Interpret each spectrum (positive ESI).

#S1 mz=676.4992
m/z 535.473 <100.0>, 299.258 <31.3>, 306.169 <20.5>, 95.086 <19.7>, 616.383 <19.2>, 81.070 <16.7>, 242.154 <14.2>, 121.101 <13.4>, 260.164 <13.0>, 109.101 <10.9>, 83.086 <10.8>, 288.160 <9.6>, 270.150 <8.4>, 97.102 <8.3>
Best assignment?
Best ion formula, uncertain: C35H67N5NaO6+. This ion alone may not settle the call. RT = 339 s.
Peak assignments: 81.070 C6H9+ | 83.086 C6H11+ | 95.086 C7H11+ | 97.102 C7H13+ | 109.101 C8H13+ | 121.101 C9H13+ | 242.154 C16H20NO+ | 260.164 C16H22NO2+ | 270.150 C17H20NO2+ | 288.160 C17H22NO3+ | 299.258 C18H35O3+

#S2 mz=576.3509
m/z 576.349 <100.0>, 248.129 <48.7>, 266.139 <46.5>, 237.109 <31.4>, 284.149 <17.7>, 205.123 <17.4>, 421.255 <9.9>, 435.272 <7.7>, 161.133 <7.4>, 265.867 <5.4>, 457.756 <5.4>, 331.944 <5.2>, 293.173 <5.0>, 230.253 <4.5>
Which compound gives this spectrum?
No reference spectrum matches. Candidate ion formulas, none certain: C30H51NNaO8+, score 0.34. By mass alone: 161.133 C12H17+. RT = 339 s

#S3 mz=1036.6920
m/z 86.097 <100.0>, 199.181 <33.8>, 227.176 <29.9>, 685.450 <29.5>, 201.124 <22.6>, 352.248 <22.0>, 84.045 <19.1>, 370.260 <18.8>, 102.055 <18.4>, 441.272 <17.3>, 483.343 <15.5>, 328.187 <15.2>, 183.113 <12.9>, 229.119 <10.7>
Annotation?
Ion C53H94N7O13+, likely [M+H]+ of C53H93N7O13; structure open. Class: Peptidomimetics. RT = 345 s.
Ranked candidates for C53H93N7O13 [M+H]+: Surfactin C, CC(C)CCCCCCCCCC1CC(O)=NC(CCC(=O)O)C(O)=NC(CC(C)C)C(O)=NC(CC(C)C)C(O)=NC(C(C)C)C(O)=NC(CC(=O)O)C(O)=NC(CC(C)C)C(O)=NC(CC(C)C)C(=O)O1 (0.30) | CCCCCCCCCCCCC1CC(=O)NC(CCC(=O)O)C(=O)NC(CC(C)C)C(=O)NC(CC(C)C)C(=O)NC(C(C)C)C(=O)NC(CC(=O)O)C(=O)NC(CC(C)C)C(=O)NC(CC(C)C)C(=O)O1 (0.15) | CC(C)CCCCCCCCCCC1OC(=O)C(CC(C)C)NC(=O)C(CC(C)C)NC(=O)C(CC(=O)O)NC(=O)C(C(C)C)NC(=O)C(CC(C)C)NC(=O)C(CC(C)C)NC(=O)C(CCC(=O)O)NC1=O (0.07) | CCC(C)CCCCCCCCC1CC(O)=NC(CCC(=O)O)C(O)=NC(CC(C)C)C(O)=NC(CC(C)C)C(O)=NC(C(C)C)C(O)=NC(CC(=O)O)C(O)=NC(CC(C)C)C(O)=NC(CC(C)C)C(=O)O1 (0.06) | CCC(C)CCCCCCCCC1CC(=O)NC(CCC(=O)O)C(=O)NC(CC(C)C)C(=O)NC(CC(C)C)C(=O)NC(C(C)C)C(=O)NC(CC(=O)O)C(=O)NC(CC(C)C)C(=O)NC(C(C)CC)C(=O)O1 (0.05) | other (0.37)
Peak assignments: 84.045 C4H6NO+ | 86.097 C5H12N+ | 102.055 C4H8NO2+ | 183.113 C9H15N2O2+ | 199.181 C11H23N2O+ | 201.124 C9H17N2O3+ | 227.176 C12H23N2O2+

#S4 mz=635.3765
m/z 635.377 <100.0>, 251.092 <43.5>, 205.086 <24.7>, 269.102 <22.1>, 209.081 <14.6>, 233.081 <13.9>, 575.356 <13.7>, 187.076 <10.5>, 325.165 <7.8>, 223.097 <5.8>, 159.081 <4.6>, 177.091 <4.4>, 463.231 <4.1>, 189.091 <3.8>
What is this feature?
Best ion formula, uncertain: C33H56NaO10+. This scan alone may not settle the call. RT = 347 s.
Peak assignments: 159.081 C11H11O+ | 177.091 C11H13O2+ | 187.076 C12H11O2+ | 189.091 C12H13O2+ | 205.086 C12H13O3+ | 209.081 C11H13O4+ | 223.097 C12H15O4+ | 233.081 C13H13O4+ | 251.092 C13H15O5+ | 269.102 C13H17O6+ | 325.165 C17H25O6+ | 463.231 C23H36NaO8+ | 575.356 C31H52NaO8+ (C2H4O2 lost) | 635.377 precursor

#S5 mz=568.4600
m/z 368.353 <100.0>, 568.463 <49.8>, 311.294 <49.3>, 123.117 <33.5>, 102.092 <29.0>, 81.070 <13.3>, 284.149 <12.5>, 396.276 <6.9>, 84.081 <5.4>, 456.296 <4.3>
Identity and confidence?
Ion C33H62NO6+, likely [M+H]+ of C33H61NO6; structure open. This scan alone may not settle the call. RT = 347 s.
Ranked candidates for C33H61NO6 [M+H]+: CCCCCCCCCCCCCCCCCC(=O)OCCN1C(C)(C)CC(OC(=O)CCC(=O)O)CC1(C)C (in silico) (0.18) | other (0.82)
Peak assignments: 81.070 C6H9+ | 84.081 C5H10N+ | 102.092 C5H12NO+ | 123.117 C9H15+ | 284.149 C14H22NO5+ | 311.294 C20H39O2+ | 368.353 C23H46NO2+ | 396.276 C22H38NO5+ | 568.463 precursor

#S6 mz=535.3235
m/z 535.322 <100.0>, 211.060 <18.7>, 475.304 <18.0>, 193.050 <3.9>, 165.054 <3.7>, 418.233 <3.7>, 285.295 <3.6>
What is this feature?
Best ion formula, uncertain: C28H48NaO8+. RT = 348 s.
Peak assignments: 165.054 C9H9O3+ | 193.050 C10H9O4+ | 211.060 C10H11O5+ | 418.233 C22H35NaO6+• | 475.304 C26H44NaO6+ (C2H4O2 lost) | 535.322 precursor

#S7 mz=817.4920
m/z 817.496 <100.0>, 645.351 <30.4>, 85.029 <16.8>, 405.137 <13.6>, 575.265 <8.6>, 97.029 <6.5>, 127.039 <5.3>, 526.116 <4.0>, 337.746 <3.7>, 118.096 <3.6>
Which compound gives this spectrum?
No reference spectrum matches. No confident formula. By mass alone: 127.039 C6H7O3+, 97.029 C5H5O2+, 85.029 C4H5O2+. RT = 348 s

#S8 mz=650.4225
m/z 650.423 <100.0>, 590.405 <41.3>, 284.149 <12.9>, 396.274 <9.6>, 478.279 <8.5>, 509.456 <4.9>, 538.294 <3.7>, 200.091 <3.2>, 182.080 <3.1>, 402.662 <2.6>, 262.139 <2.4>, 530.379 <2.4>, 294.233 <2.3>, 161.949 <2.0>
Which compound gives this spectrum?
Ion C34H61NNaO9+, likely [M+Na]+ of C34H61NO9; structure open. RT = 349 s.
Peak assignments: 200.091 C9H14NO4+ | 284.149 C14H22NO5+ | 478.279 C24H41NNaO7+ | 509.456 C32H61O4+ | 650.423 precursor

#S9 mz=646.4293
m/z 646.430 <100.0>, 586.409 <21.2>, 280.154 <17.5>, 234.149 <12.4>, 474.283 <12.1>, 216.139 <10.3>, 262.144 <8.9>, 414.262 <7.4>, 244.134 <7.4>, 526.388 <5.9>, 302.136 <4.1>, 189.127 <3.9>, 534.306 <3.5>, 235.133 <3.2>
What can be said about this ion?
Ion C35H61NNaO8+, likely [M+Na]+ of C35H61NO8; structure open. RT = 352 s.
Peak assignments: 189.127 C13H17O+ | 216.139 C14H18NO+ | 234.149 C14H20NO2+ | 235.133 C14H19O3+ | 244.134 C15H18NO2+ | 262.144 C15H20NO3+ | 280.154 C15H22NO4+ | 302.136 C15H21NNaO4+ | 414.262 C23H37NNaO4+ | 474.283 C25H41NNaO6+ | 534.306 C27H45NNaO8+ | 586.409 C33H57NNaO6+ (C2H4O2 lost) | 646.430 precursor

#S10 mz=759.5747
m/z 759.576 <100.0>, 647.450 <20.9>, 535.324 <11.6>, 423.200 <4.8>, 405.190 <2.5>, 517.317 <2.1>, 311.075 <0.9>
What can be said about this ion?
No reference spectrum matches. Candidate ion formulas, none certain: C44H80NaO8+, score 0.45; C46H79O8+, score 0.14. RT = 352 s

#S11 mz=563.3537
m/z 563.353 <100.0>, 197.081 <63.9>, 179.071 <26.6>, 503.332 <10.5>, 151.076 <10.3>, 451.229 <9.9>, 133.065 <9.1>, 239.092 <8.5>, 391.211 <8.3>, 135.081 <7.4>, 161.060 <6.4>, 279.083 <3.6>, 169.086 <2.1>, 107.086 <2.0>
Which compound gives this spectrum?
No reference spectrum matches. No confident formula. Mass differences fit C2H4O2 to 503.332. By mass alone: 135.081 C9H11O+. RT = 353 s

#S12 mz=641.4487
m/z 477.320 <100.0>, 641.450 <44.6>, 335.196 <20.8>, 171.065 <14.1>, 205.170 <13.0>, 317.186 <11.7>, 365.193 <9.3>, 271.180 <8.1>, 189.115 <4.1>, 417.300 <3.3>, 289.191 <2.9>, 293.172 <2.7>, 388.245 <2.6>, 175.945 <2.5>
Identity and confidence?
Best ion formula, uncertain: C36H62N2NaO6+. This ion alone may not settle the call. RT = 354 s.
Peak assignments: 171.065 C8H11O4+ | 205.170 C13H21N2+ | 317.186 C18H25N2O3+ | 365.193 C18H30NaO6+ | 641.450 precursor

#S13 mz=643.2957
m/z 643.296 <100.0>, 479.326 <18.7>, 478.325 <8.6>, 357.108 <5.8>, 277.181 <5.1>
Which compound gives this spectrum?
Best ion formula, uncertain: C33H50NaO7P2+. This ion alone may not settle the call. RT = 355 s

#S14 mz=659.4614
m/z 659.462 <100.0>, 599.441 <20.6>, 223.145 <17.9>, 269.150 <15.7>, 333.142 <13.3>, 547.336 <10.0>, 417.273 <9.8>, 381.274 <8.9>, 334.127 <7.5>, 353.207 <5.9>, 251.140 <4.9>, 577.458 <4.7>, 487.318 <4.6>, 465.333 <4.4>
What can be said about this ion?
Best ion formula, uncertain: C36H64N2NaO7+. RT = 360 s.
Peak assignments: 223.145 C12H19N2O2+ | 269.150 C13H21N2O4+ | 333.142 C15H22N2NaO5+ | 334.127 C15H21NNaO6+ | 417.273 C22H38N2NaO4+ | 547.336 C28H48N2NaO7+ | 599.441 C34H60N2NaO5+ (C2H4O2 lost) | 659.462 precursor

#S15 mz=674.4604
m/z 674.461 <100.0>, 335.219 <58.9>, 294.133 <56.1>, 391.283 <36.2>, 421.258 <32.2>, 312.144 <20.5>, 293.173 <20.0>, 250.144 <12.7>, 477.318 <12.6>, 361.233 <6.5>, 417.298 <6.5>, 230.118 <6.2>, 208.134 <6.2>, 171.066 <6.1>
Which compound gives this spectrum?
Best ion formula, uncertain: C37H65NNaO8+. This ion alone may not settle the call. RT = 361 s.
Peak assignments: 171.066 C8H11O4+ | 208.134 C12H18NO2+ | 230.118 C14H16NO2+ | 250.144 C14H20NO3+ | 293.173 C15H26NaO4+ | 335.219 C18H32NaO4+ | 477.318 C26H46NaO6+ | 674.461 precursor

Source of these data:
Source: Bacillus subtilis
Instrument: Q Exactive
This injection: medium: LB; material: whole cells
Title: Bacilus subtilis fungus interaction II
